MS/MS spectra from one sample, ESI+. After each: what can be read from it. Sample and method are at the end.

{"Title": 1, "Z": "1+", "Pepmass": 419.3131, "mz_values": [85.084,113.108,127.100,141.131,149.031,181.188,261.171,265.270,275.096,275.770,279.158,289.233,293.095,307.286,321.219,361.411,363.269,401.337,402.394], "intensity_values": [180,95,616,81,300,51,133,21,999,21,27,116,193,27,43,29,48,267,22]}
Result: Composition C26H43O4+; not identified further. A better scan would help confirm this. Some main peaks are unassigned, so the spectrum may be mixed. Elutes at 40.9 min.

{"Title": 2, "Z": "1+", "Pepmass": 513.3470, "mz_values": [401.222,457.285,513.347], "intensity_values": [186,999,196], "label": ["C24H34O3P+ loss of C8H16","C28H42O3P+ loss of C4H8","C32H50O3P+ precursor"]}
Result: Best ion formula, uncertain: C32H50O3P+. Elutes at 41.1 min.
Chance of each structure for C32H49O3P [M+H]+: CC(C)COp1oc2c(C(C)(C)C)cc(C(C)(C)C)cc2c2cc(C(C)(C)C)cc(C(C)(C)C)c2o1 0.12; CCCCOp1oc2c(C(C)(C)C)cc(C(C)(C)C)cc2c2cc(C(C)(C)C)cc(C(C)(C)C)c2o1 (in silico) 0.08; CC(C)COp1oc2c(CC(C)C)cc(CC(C)C)cc2c2cc(CC(C)C)cc(CC(C)C)c2o1 0.04; something else 0.76

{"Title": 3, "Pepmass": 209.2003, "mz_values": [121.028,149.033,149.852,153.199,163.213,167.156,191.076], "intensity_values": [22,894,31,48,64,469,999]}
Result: Composition C13H25N2+; not identified further. A better scan would help confirm this. Some main peaks are unassigned, so the spectrum may be mixed. Elutes at 41.2 min.

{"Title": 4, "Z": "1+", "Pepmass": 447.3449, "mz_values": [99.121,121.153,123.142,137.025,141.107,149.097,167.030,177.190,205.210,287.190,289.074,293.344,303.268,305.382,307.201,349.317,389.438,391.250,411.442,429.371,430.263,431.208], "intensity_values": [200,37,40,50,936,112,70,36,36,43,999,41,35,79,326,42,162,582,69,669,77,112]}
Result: Best ion formula, uncertain: C28H47O4+. Some main peaks are unassigned, so the spectrum may be mixed. Elutes at 41.2 min.

{"Title": 5, "Pepmass": 342.3346, "mz_values": [240.034,297.285,311.292,312.243,324.348,325.290], "intensity_values": [26,35,999,32,247,367], "label": ["","","C20H39O2+ loss of CH5N","","",""]}
Result: Best ion formula, uncertain: C21H44NO2+. Elutes at 41.2 min.

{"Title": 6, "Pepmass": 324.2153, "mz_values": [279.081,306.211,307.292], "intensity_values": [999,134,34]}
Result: Best ion formula, uncertain: C18H30NO4+. Some main peaks are unassigned, so the spectrum may be mixed. Elutes at 41.3 min.

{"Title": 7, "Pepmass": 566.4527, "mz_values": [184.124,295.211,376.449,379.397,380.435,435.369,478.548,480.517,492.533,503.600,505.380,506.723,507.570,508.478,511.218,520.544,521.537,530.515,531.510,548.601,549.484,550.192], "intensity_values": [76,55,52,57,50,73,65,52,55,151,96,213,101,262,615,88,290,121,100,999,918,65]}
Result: Composition C30H65NO6P+; not identified further. A better scan would help confirm this. Some main peaks are unassigned, so the spectrum may be mixed. Elutes at 41.3 min.

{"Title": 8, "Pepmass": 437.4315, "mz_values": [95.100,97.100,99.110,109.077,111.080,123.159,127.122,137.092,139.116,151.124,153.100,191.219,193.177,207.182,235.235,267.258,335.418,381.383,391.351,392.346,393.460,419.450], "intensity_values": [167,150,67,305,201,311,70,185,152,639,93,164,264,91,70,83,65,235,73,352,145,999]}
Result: By mass alone: 127.122 C7H15N2+, 111.080 C7H11O+. Elutes at 41.7 min.

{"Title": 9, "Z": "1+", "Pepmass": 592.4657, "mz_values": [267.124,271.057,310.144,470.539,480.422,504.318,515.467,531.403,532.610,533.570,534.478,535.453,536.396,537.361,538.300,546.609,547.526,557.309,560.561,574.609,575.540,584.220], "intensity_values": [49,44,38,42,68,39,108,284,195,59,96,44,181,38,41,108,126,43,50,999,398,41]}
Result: Composition C32H67NO6P+; not identified further. A better scan would help confirm this. Elutes at 41.7 min.

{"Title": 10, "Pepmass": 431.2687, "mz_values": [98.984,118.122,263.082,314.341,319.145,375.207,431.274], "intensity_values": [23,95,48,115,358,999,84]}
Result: Neutral losses: C4H8 to 375.207. By mass alone: 118.122 C6H16NO+. Elutes at 41.8 min.

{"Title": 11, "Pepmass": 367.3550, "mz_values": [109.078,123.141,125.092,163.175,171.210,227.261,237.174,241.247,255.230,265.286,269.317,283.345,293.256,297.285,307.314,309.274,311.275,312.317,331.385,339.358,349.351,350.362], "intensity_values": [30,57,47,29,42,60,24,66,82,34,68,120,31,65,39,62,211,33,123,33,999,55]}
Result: Best ion formula, uncertain: C24H47O2+. Some main peaks are unassigned, so the spectrum may be mixed. Elutes at 41.8 min.

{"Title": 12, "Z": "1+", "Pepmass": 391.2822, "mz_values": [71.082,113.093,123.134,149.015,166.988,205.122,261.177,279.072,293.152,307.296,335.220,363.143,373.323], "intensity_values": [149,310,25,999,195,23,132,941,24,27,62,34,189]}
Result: Best ion formula, uncertain: C24H39O4+. Some main peaks are unassigned, so the spectrum may be mixed. Elutes at 41.9 min.

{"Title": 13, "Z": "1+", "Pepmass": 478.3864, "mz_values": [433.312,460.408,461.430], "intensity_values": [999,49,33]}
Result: Best ion formula, uncertain: C29H52NO4+. Some main peaks are unassigned, so the spectrum may be mixed. Elutes at 42.0 min.

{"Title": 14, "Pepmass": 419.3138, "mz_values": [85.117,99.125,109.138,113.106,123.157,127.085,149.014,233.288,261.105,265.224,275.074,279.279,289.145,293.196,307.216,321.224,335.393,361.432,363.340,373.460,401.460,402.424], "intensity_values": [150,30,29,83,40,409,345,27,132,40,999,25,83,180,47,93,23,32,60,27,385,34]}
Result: Composition C26H43O4+; not identified further. A better scan would help confirm this. Some main peaks are unassigned, so the spectrum may be mixed. Elutes at 42.0 min.

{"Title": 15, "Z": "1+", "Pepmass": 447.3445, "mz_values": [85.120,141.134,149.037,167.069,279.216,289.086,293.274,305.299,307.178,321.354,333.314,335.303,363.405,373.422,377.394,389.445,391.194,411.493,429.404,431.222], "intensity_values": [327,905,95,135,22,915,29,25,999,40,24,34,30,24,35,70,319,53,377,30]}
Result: Best ion formula, uncertain: C28H47O4+. A better scan would help confirm this. Some main peaks are unassigned, so the spectrum may be mixed. Elutes at 42.2 min.

{"Title": 16, "Pepmass": 513.3457, "mz_values": [401.222,457.285,513.347], "intensity_values": [109,999,409], "label": ["C24H34O3P+ loss of C8H16","C28H42O3P+ loss of C4H8","C32H50O3P+ precursor"]}
Result: Best ion formula, uncertain: C32H50O3P+. Elutes at 42.2 min.
Chance of each structure for C32H49O3P [M+H]+: CC(C)COp1oc2c(C(C)(C)C)cc(C(C)(C)C)cc2c2cc(C(C)(C)C)cc(C(C)(C)C)c2o1 0.12; CCCCOp1oc2c(C(C)(C)C)cc(C(C)(C)C)cc2c2cc(C(C)(C)C)cc(C(C)(C)C)c2o1 (in silico) 0.08; CC(C)COp1oc2c(CC(C)C)cc(CC(C)C)cc2c2cc(CC(C)C)cc(CC(C)C)c2o1 0.04; something else 0.76

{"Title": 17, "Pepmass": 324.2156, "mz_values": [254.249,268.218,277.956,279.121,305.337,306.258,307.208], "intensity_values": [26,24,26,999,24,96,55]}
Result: Best ion formula, uncertain: C18H30NO4+. Some main peaks are unassigned, so the spectrum may be mixed. Elutes at 42.3 min.

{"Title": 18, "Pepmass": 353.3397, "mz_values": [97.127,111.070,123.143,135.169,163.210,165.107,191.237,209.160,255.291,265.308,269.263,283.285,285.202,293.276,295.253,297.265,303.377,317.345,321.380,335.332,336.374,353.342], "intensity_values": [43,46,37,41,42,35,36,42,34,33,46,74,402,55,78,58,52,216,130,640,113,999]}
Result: Composition C23H45O2+; not identified further. A better scan would help confirm this. Elutes at 42.5 min.

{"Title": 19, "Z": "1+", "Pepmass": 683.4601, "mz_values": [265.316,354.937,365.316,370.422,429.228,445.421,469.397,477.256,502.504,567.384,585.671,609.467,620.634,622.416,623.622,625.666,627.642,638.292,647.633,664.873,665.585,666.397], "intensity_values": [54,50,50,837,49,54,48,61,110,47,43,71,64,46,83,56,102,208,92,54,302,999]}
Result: Composition C40H63N2O7+; not identified further. Another ion of the same compound would help confirm this. Some main peaks are unassigned, so the spectrum may be mixed. Elutes at 42.5 min.

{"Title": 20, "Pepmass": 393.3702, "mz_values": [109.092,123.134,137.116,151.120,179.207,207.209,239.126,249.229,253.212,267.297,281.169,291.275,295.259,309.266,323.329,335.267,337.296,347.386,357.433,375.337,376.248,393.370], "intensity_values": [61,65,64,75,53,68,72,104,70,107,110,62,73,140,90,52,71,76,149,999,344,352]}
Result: Best ion formula, uncertain: C26H49O2+. A better scan would help confirm this. Some main peaks are unassigned, so the spectrum may be mixed. Elutes at 42.7 min.

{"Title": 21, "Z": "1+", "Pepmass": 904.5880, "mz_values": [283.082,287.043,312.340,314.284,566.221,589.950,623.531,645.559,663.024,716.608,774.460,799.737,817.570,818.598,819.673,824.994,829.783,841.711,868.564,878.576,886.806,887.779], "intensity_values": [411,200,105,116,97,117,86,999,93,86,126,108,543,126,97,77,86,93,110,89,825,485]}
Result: Best ion formula, uncertain: C47H87NO13P+. Elutes at 42.8 min.

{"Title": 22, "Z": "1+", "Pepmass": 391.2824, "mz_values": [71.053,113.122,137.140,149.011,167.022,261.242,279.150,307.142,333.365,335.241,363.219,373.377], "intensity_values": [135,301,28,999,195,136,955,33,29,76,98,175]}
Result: Composition C24H39O4+; not identified further. A better scan would help confirm this. Some main peaks are unassigned, so the spectrum may be mixed. Elutes at 42.9 min.

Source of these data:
Organism or sample type: Homo sapiens
Instrument: LTQ Orbitrap Velos
Extract: MPLEx chloroform phase (lipids)
Treatment: icMERS-CoV infection
Material: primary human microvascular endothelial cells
Time: 24 h
Method: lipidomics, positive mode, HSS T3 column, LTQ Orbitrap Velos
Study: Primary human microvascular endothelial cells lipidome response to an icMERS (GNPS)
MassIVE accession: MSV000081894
